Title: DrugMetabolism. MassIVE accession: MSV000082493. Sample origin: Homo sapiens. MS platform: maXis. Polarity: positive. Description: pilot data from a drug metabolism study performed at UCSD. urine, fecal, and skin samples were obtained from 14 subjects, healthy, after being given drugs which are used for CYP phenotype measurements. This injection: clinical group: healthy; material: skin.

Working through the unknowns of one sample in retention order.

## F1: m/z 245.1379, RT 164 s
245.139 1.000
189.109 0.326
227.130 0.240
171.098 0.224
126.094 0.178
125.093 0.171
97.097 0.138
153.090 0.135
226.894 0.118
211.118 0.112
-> Ion formula probably C12H21O5+. Some main peaks are unassigned, so the spectrum may be mixed.

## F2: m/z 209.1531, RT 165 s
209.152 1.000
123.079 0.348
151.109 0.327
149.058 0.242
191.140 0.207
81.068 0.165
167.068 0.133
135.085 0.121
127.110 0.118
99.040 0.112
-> Ion formula probably C13H21O2+.

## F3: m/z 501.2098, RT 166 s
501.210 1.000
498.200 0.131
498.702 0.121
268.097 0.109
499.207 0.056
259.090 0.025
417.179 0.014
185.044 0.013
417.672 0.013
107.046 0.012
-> Ion formula C25H34NaO9+; adduct and structure open. This ion alone may not settle the call.

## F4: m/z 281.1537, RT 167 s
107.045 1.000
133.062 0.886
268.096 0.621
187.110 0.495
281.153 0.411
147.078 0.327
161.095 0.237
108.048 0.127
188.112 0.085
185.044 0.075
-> Ion formula probably C19H21O2+. Some main peaks are unassigned, so the spectrum may be mixed.

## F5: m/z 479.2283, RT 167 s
107.045 1.000
281.154 0.758 <C19H21O2+>
187.110 0.503 <C13H15O+>
299.164 0.284 <C19H23O3+>
133.062 0.211
282.157 0.166
305.154 0.096
147.078 0.076
173.057 0.071
317.176 0.069 <C19H25O4+>
-> Ion formula C25H35O9+; adduct and structure open. Class: Diarylheptanoids.

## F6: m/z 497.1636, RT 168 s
497.163 1.000 <precursor>
307.152 0.150 <C17H23O5+>
309.167 0.079 <C17H25O5+>
281.150 0.072 <C19H21O2+>
308.156 0.050
357.117 0.036 <C16H21O9+>
307.098 0.035 <C12H19O9+>
495.230 0.031
268.098 0.030
181.049 0.028 <C9H9O4+>
-> [M+H]+ of C23H28O12; a weak lead is COc1cc(C(=O)OCC2OC(Oc3cc(OC)c(OC)c(OC)c3)C(O)C(O)C2O)ccc1O or something close to it. This scan alone may not settle the call.
Structure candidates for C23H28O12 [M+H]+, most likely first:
COc1cc(C(=O)OCC2OC(Oc3cc(OC)c(OC)c(OC)c3)C(O)C(O)C2O)ccc1O (0.28)
other (0.72)

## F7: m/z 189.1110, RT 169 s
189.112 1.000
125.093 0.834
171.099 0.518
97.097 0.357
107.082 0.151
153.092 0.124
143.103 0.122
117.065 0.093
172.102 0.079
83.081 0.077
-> Ion formula C9H17O4+; adduct and structure open. This scan alone may not settle the call.

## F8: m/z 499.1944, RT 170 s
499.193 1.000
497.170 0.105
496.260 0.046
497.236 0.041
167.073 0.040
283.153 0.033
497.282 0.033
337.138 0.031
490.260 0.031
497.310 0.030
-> Ion formula probably C25H32NaO9+. This ion alone may not settle the call.

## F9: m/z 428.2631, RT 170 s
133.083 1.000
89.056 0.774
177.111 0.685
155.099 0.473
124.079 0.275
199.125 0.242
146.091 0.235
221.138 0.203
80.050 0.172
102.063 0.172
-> Ion formula probably C22H38NO7+. This spectrum alone may not be enough to confirm it. Some main peaks are unassigned, so the spectrum may be mixed.

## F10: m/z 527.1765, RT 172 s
181.048 1.000 <C9H9O4+>
185.080 0.296 <C9H13O4+>
343.102 0.146 <C15H19O9+>
182.051 0.115
325.093 0.090 <C15H17O8+>
199.061 0.072 <C9H11O5+>
265.142 0.070 <C15H21O4+>
525.195 0.047
283.156 0.043
-> [M+H]+ of C24H30O13; a weak lead is COc1cc(C(=O)OCC2OC(Oc3cc(OC)c(OC)c(OC)c3)C(O)C(O)C2O)cc(OC)c1O or something close to it. Class: Tannins.
Structure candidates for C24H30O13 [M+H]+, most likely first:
COc1cc(C(=O)OCC2OC(Oc3cc(OC)c(OC)c(OC)c3)C(O)C(O)C2O)cc(OC)c1O (0.12)
COc1cc(OC)c(OC2OC(COC(=O)c3cc(OC)c(O)c(OC)c3)C(O)C(O)C2O)c(OC)c1 (in silico) (0.04)
other (0.84)

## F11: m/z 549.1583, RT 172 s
549.156 1.000 <precursor>
337.103 0.177 <C18H18NaO5+>
307.149 0.075 <C15H24NaO5+>
546.293 0.075
265.138 0.051 <C13H22NaO4+>
291.125 0.037
308.155 0.036
338.109 0.036
546.787 0.028
283.149 0.026
-> Ion formula probably C24H30NaO13+. This ion alone may not settle the call.

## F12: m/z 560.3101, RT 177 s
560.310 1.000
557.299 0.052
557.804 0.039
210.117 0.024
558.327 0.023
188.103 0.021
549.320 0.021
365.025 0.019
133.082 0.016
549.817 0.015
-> Ion formula probably C27H46NO11+. This scan alone may not settle the call.

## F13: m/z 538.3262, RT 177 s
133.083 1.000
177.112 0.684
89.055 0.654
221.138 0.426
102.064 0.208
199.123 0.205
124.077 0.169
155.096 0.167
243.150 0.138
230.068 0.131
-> Small ions: 124.077 C7H10NO+, 102.064 C3H8N3O+. Formula: undetermined. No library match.

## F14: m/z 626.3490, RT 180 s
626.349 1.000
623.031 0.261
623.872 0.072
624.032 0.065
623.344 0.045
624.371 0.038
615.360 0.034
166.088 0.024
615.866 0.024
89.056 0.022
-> Ion formula probably C32H52NO11+. This scan alone may not settle the call.

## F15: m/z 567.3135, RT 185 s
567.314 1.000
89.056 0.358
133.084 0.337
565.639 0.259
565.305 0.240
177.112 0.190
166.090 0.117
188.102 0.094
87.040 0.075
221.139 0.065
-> Ion formula probably C25H52NaO10S+. This spectrum alone may not be enough to confirm it.

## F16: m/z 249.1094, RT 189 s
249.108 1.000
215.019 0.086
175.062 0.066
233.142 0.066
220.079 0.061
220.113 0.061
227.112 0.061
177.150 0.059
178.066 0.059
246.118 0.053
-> Ion formula probably C12H18NaO4+. This ion alone may not settle the call.

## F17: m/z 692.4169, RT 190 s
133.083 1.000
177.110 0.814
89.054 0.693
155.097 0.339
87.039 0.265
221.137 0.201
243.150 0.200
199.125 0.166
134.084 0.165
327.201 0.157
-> Formula: undetermined. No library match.

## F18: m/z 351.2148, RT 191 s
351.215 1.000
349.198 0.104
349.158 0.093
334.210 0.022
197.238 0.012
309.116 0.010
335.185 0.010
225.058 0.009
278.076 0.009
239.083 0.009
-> Ion formula probably C18H32NaO5+. This scan alone may not settle the call.

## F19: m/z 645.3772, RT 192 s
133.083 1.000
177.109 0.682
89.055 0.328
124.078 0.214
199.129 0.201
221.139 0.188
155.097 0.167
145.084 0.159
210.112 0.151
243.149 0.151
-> Ion formula probably C33H57O12+. This scan alone may not settle the call. Some main peaks are unassigned, so the spectrum may be mixed.

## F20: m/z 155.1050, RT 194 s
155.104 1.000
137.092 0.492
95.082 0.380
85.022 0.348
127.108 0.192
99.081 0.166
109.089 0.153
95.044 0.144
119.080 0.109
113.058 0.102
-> Ion formula C9H15O2+; adduct and structure open. This scan alone may not settle the call.

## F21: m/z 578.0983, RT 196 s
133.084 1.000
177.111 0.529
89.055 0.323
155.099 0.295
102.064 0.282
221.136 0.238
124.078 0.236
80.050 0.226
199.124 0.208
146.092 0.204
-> Small ions: 102.064 C3H8N3O+, 80.050 C5H6N+. Formula: undetermined. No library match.

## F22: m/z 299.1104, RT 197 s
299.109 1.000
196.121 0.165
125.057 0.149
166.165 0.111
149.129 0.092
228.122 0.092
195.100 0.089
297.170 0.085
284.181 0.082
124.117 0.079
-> Ion formula C12H20NaO7+; adduct and structure open. This ion alone may not settle the call.

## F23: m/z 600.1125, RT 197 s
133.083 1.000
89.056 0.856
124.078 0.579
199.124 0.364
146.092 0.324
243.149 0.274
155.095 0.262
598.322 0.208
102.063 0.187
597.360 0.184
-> Formula: undetermined. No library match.

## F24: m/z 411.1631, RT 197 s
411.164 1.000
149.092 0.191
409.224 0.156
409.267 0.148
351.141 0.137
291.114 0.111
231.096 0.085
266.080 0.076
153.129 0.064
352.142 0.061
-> Ion formula probably C18H28NaO9+. This scan alone may not settle the call.

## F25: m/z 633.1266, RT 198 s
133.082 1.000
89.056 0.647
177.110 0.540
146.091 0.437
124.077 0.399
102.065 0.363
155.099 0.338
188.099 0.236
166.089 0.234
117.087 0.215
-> Small ions: 124.077 C7H10NO+. Formula: undetermined. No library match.

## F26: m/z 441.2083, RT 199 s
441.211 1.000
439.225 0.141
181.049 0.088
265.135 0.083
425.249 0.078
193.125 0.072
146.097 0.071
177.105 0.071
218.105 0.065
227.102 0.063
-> Ion formula probably C20H34NaO9+. This scan alone may not settle the call.

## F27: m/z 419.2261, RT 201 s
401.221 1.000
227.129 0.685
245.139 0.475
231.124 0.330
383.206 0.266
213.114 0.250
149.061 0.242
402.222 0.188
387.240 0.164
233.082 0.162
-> Ion formula probably C20H35O9+. This scan alone may not settle the call.

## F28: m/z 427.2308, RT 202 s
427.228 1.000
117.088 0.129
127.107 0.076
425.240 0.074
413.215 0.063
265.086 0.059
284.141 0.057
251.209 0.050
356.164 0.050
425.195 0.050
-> Ion formula C20H36NaO8+; adduct and structure open. This ion alone may not settle the call.

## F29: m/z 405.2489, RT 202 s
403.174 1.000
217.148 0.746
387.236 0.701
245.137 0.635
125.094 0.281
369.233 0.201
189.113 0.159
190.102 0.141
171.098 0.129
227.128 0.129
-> Ion formula C20H37O8+; adduct and structure open. This scan alone may not settle the call.

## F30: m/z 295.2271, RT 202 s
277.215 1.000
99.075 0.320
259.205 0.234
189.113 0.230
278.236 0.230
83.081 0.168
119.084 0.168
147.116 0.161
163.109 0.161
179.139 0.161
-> Mass differences fit H2O to 277.215, 2 H2O to 259.205. Small ions: 147.116 C11H15+. Formula: undetermined. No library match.
